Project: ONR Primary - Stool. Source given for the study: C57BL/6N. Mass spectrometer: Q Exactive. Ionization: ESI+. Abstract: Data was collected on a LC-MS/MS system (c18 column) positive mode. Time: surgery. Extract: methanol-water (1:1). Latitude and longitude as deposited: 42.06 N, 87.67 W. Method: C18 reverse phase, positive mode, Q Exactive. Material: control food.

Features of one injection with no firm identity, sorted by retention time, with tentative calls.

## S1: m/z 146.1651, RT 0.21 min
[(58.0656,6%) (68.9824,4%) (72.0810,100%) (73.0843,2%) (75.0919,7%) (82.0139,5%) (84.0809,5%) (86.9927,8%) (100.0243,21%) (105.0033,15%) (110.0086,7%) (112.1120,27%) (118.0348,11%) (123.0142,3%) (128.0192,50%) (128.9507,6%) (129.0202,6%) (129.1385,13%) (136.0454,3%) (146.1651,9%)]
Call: C7H19N3, seen as [M+H]+; assigned to spermidine, NCCCCNCCCN.

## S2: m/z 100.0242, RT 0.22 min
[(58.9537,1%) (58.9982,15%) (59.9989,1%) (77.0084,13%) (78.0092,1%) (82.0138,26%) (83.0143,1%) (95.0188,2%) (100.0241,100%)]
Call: Reads as magnesium adduct ion (MgC2H6NO2+).

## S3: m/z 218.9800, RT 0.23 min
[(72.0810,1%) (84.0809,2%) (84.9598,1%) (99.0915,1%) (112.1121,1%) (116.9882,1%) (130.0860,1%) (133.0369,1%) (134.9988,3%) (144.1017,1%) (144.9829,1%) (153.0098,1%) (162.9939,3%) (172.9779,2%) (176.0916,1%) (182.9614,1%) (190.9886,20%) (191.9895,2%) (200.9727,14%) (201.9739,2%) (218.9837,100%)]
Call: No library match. Formula: undetermined.

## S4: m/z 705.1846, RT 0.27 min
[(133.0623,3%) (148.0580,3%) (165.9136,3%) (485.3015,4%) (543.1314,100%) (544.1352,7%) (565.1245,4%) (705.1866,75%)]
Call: Ion C27H38NaO20+, likely [M+Na]+ of C27H38O20; structure open.
Peak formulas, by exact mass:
  705.1866 = C27H38NaO20+ (precursor)
  543.1314 = C21H28NaO15+

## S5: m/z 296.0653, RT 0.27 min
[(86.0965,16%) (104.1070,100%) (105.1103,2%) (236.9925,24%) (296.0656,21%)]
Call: [M+K]+ of C8H20NO6P, probably Glycero-3-phosphocholine, C[N+](C)(C)CCOP(=O)([O-])OCC(O)CO.
Structure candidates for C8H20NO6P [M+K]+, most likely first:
  Glycero-3-phosphocholine, C[N+](C)(C)CCOP(=O)([O-])OCC(O)CO, p=0.87
  not listed, p=0.13
Peak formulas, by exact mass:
  296.0656 = C8H20KNO6P+ (precursor)
  236.9925 = C5H11KO6P+
  104.1070 = C5H14NO+ choline
  86.0965 = C5H12N+

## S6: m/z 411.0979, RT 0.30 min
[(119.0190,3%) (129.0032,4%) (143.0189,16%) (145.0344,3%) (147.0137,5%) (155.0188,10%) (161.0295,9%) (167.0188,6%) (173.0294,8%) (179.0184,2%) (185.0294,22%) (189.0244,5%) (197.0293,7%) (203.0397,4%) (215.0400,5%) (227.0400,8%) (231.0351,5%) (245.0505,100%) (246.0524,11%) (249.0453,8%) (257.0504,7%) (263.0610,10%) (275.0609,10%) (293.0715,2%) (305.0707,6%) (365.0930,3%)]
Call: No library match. Candidate ion formulas, none certain: C15H24ClN2O7S+ 0.14.

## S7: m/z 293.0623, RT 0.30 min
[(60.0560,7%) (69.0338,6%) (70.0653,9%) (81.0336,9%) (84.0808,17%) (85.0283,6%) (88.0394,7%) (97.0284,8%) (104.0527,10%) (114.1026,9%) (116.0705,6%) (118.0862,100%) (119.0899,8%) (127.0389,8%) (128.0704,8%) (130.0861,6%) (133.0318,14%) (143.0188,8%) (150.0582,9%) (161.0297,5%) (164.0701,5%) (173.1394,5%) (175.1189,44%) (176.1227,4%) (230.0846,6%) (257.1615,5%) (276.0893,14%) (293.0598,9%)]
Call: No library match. Formula: undetermined. By mass alone: 127.0389 C6H7O3+, 97.0284 C5H5O2+, 88.0394 C3H6NO2+, 85.0283 C4H5O2+, 84.0808 C5H10N+, 81.0336 C5H5O+, 70.0653 C4H8N+, 69.0338 C4H5O+. Commonly read as 84.0808 (lysine or pipecolate immonium), though other structures fit.

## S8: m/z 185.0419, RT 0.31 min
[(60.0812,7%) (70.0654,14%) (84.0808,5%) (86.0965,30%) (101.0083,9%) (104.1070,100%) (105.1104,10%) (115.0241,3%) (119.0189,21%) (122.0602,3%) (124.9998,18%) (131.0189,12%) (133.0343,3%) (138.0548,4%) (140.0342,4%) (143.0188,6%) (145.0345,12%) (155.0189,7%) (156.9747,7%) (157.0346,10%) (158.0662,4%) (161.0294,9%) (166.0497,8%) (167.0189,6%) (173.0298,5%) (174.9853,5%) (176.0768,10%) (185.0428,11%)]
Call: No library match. Formula: undetermined.
